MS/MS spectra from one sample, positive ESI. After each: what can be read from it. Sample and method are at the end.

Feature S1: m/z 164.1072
Major (> 10 %):
119.0492 [C8H7O+ (loss of C2H7N)] 164.1071 [precursor] 137.0598 91.0543 [C7H7+ (loss of C3H7NO)] 100.0244
Minor (≤ 10 %):
150.0142 122.0193 118.0351 87.0443 113.0190 121.0647 82.0141
What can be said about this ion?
Best ion formula, uncertain: C10H14NO+. The call may need more than this one scan. (p = 0.82). tR 0.8 min.
Ranked candidates for C10H15NO2 [M+H-H2O]+: N,N-Dimethyldopamine, CN(C)CCc1ccc(O)c(O)c1: 0.15; not listed: 0.85

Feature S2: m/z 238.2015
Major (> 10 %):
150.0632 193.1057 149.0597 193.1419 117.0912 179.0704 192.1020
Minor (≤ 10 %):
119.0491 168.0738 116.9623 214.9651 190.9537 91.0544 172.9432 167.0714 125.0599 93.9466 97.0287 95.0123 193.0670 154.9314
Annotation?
Best ion formula, uncertain: C11H28NO4+. The call may need more than this one scan. Some main peaks are unassigned, so the spectrum may be mixed. tR 0.8 min.

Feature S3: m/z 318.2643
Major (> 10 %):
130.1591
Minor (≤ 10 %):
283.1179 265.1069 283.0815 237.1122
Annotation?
Fragments with one fitting formula: 130.1591 C8H20N+. Candidate ion formulas, none certain: C17H36NO4+ (36% of fragment height). tR 3.1 min.

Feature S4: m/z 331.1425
Major (> 10 %):
139.0060 [C3H7O4S+ (loss of C9H20O4)] 120.9954 [C3H5O3S+] 197.0478 [C6H13O5S+ (loss of C6H14O3)] 157.0168 [C3H9O5S+ (loss of C9H18O3)]
Minor (≤ 10 %):
130.1592 117.0911 [C6H13O2+] 131.1620 314.1272 177.1149 296.1176 313.1196 313.1511 147.0802 249.1120 113.0599
Which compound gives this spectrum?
Ion C12H27O8S+, likely [M+H]+ of C12H26O8S; structure open. (p = 0.88). tR 3.1 min.
Ranked candidates for C12H26O8S [M+H]+: CC(O)COC(C)COC(C)COCC(O)CS(=O)(=O)O (in silico): 0.06; CC(CO)OCC(C)OCC(C)OCC(O)CS(=O)(=O)O (in silico): 0.06; not listed: 0.88

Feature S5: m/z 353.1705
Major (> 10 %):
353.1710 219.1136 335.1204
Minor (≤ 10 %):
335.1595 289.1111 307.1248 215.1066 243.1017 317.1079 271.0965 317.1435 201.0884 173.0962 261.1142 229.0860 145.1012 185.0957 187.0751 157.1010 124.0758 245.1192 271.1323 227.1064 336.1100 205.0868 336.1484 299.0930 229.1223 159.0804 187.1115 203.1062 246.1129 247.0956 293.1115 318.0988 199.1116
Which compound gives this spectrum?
Losses from the precursor: H2O to 335.1595. Fragments with one fitting formula: 157.1010 C12H13+, 145.1012 C11H13+, 124.0758 C7H10NO+. tR 3.2 min.

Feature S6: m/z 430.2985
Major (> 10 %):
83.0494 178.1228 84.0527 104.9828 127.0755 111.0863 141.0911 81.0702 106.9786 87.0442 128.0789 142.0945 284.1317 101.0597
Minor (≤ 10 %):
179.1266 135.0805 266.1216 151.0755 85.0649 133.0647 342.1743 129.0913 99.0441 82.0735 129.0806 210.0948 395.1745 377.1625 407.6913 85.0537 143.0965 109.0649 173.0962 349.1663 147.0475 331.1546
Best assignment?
Fragments with one fitting formula: 141.0911 C8H13O2+, 135.0805 C9H11O+, 129.0913 C7H13O2+, 127.0755 C7H11O2+, 109.0649 C7H9O+, 101.0597 C5H9O2+, 99.0441 C5H7O2+, 87.0442 C4H7O2+, 85.0649 C5H9O+, 83.0494 C5H7O+, 81.0702 C6H9+. tR 5.4 min.

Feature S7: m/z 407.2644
Major (> 10 %):
75.0444 [C3H7O2+] 133.0859 [C6H13O3+] 117.0910 [C6H13O2+] 115.0754 [C6H11O2+] 199.1328 [C11H19O3+] 95.0856 [C7H11+] 191.1277 [C9H19O4+] 97.0649 [C6H9O+] 113.0597 [C6H9O2+] 99.0805 [C6H11O+] 273.1703 [C14H25O5+ (loss of C6H14O3)] 173.1172 [C9H17O3+] 249.1698 [C12H25O5+ (loss of C8H14O3)] 125.0961 [C8H13O+] 175.1332 [C9H19O3+]
Minor (≤ 10 %):
97.1012 [C7H13+] 101.0963 [C6H13O+] 159.1017 [C8H15O3+] 181.1221 [C11H17O2+] 91.0389 [C3H7O3+] 81.0702 [C6H9+] 141.0910 [C8H13O2+] 143.1068 [C8H15O2+] 215.1275 [C11H19O4+ (loss of C9H20O4)] 331.2136 107.0853 [C8H11+] 95.0492 [C6H7O+] 83.0492 [C5H7O+] 103.0391 [C4H7O3+] 83.0857 [C6H11+] 87.0442 123.0804 131.0701 201.1486 85.0649 343.1908
Best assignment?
Ion C20H39O8+, likely [M+H]+ of C20H38O8; structure open. (p = 0.85). tR 7.4 min.

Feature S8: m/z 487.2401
Major (> 10 %):
117.0911 [C6H13O2+] 104.9829 115.0755 [C6H11O2+] 175.1330 [C9H19O3+] 371.2047 161.0091
Minor (≤ 10 %):
89.0057 [C3H5OS+] 163.0247 99.0806 [C6H11O+] 469.2281 [C21H41O7S2+ (loss of H2O)] 97.0649 [C6H9O+] 145.0141 179.0193 237.0618 [C9H17O3S2+] 233.1752 [C12H25O4+] 101.0963 [C6H13O+] 87.0443 [C4H7O2+] 173.1174 [C9H17O3+] 81.0702 227.0835 295.1033 83.0493 106.9983 228.0871 99.0265 122.9934 213.1090 373.1837 135.0802 447.3485 145.0313 309.2280 157.1222 197.1155 127.0759
What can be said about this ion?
Best ion formula, uncertain: C21H43O8S2+. Another ion of the same compound would help confirm this. (p = 0.79). tR 8.3 min.

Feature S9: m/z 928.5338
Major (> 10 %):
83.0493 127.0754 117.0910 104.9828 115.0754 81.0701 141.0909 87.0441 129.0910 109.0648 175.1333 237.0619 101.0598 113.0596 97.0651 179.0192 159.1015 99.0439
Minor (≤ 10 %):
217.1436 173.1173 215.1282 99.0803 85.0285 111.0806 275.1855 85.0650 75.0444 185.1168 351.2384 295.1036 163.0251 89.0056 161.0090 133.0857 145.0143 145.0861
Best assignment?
Fragments with one fitting formula: 173.1173 C9H17O3+, 159.1015 C8H15O3+, 141.0909 C8H13O2+, 129.0910 C7H13O2+, 127.0754 C7H11O2+, 117.0910 C6H13O2+, 115.0754 C6H11O2+, 113.0596 C6H9O2+, 111.0806 C7H11O+, 109.0648 C7H9O+, 101.0598 C5H9O2+, 99.0803 C6H11O+, 99.0439 C5H7O2+, 97.0651 C6H9O+, 87.0441 C4H7O2+, 85.0650 C5H9O+, 85.0285 C4H5O2+, 83.0493 C5H7O+, 81.0701 C6H9+, 75.0444 C3H7O2+. tR 8.9 min.

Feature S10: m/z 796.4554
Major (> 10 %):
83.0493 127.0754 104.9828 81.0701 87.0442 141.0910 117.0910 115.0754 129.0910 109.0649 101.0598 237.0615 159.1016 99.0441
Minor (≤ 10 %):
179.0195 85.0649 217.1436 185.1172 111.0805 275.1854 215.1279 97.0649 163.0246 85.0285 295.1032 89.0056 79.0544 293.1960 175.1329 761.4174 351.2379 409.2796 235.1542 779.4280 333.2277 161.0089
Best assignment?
Fragments with one fitting formula: 159.1016 C8H15O3+, 141.0910 C8H13O2+, 129.0910 C7H13O2+, 127.0754 C7H11O2+, 117.0910 C6H13O2+, 115.0754 C6H11O2+, 111.0805 C7H11O+, 109.0649 C7H9O+, 101.0598 C5H9O2+, 99.0441 C5H7O2+, 97.0649 C6H9O+, 87.0442 C4H7O2+, 85.0649 C5H9O+, 85.0285 C4H5O2+, 83.0493 C5H7O+, 81.0701 C6H9+. tR 9.0 min.

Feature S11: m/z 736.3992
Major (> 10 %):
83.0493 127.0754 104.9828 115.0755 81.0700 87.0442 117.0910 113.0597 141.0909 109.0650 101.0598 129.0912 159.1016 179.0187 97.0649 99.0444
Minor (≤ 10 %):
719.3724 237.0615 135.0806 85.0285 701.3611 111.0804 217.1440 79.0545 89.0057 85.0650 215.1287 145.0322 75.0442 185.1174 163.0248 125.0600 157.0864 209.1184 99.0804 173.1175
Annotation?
Fragments with one fitting formula: 159.1016 C8H15O3+, 141.0909 C8H13O2+, 135.0806 C9H11O+, 129.0912 C7H13O2+, 127.0754 C7H11O2+, 117.0910 C6H13O2+, 115.0755 C6H11O2+, 113.0597 C6H9O2+, 111.0804 C7H11O+, 109.0650 C7H9O+, 101.0598 C5H9O2+, 99.0444 C5H7O2+, 97.0649 C6H9O+, 87.0442 C4H7O2+, 85.0650 C5H9O+, 85.0285 C4H5O2+, 83.0493 C5H7O+, 81.0700 C6H9+, 79.0545 C6H7+. Candidate ion formulas, none certain: C35H59N3NaO12+ (100% of fragment height). tR 9.2 min.

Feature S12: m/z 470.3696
Major (> 10 %):
89.0599 [C4H9O2+] 133.0861 [C6H13O3+] 117.0911 [C6H13O2+] 85.1014 [C6H13+] 177.1125 [C8H17O4+] 453.3434 [C23H49O8+ (loss of NH3)] 115.0754 [C6H11O2+]
Minor (≤ 10 %):
327.2023 [C14H31O8+ (loss of C9H21N)] 175.1331 [C9H19O3+] 215.2006 [C13H27O2+] 107.0858 [C8H11+] 95.0857 [C7H11+] 109.1014 [C8H13+] 135.0805 [C9H11O+] 81.0702 [C6H9+] 119.0859 [C9H11+] 121.1012 [C9H13+] 259.2269 109.0648 [C7H9O+] 93.0701 [C7H9+] 173.1535 [C10H21O2+] 87.0442 [C4H7O2+] 171.1745 [C11H23O+] 97.1014 [C7H13+] 161.1331 [C12H17+] 123.0806 135.1170 125.0963 127.0756 171.1384 452.3908 111.0807 187.1119 151.1119 173.1175 161.0961
Best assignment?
Tentatively CCCCCCCCCOCCOCCOCCOCCOCCOCCOCCO (C23H48O8, [M+NH4]+). Class: Organooxygen compounds. (p = 0.58). tR 10.1 min.
Ranked candidates for C23H48O8 [M+NH4]+: CCCCCCCCCOCCOCCOCCOCCOCCOCCOCCO: 0.58; not listed: 0.42

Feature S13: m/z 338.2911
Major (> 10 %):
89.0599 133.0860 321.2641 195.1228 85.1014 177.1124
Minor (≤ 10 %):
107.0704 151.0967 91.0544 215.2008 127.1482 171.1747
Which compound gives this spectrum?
Losses from the precursor: NH3 to 321.2641. Fragments with one fitting formula: 151.0967 C6H15O4+, 133.0860 C6H13O3+, 107.0704 C4H11O3+, 91.0544 C7H7+, 89.0599 C4H9O2+, 85.1014 C6H13+. Possible markers: 133.0860 (polyethylene glycol unit), 89.0599 (polyethylene glycol unit). tR 10.1 min.

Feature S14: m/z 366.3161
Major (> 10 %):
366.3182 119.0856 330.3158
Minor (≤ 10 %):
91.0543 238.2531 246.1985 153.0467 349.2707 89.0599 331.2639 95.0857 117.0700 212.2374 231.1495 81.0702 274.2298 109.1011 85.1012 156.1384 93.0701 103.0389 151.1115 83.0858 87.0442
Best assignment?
Fragments with one fitting formula: 119.0856 C9H11+, 117.0700 C9H9+, 95.0857 C7H11+, 91.0543 C7H7+, 89.0599 C4H9O2+. Possible markers: 91.0543 (benzyl or tropylium). Candidate ion formulas, none certain: C26H40N+ (67% of fragment height). tR 10.3 min.

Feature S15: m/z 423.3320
Major (> 10 %):
89.0599 [C4H9O2+] 133.0860 [C6H13O3+] 85.1014 [C6H13+]
Minor (≤ 10 %):
177.1124 [C8H17O4+] 210.1853 283.1750 83.0858 117.0913 229.2168 87.0442 141.1640 99.1167 185.1905 97.1012 107.0705
Which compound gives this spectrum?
Tentatively CCCCCCCCCCOCCOCCOCCOCCOCCOCCO or a related isomer (C22H46O7, [M+H]+). Class: Organooxygen compounds. (p = 0.63). tR 10.4 min.
Ranked candidates for C22H46O7 [M+H]+: CCCCCCCCCCOCCOCCOCCOCCOCCOCCO: 0.63; CCCCCC(CCC)COCCOCCOCCOCCOCCOCCO: 0.05; not listed: 0.32

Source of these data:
Source given for the study: environmental samples
Mass spectrometer: Q Exactive
Preparation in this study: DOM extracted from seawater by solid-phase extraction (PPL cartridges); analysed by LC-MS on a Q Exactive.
Extract: solid-phase extraction (PPL)
Material: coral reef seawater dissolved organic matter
Method: Q Exactive LC-MS
Setting: coral reef
Dataset: DOM - Curacao Coral Reef
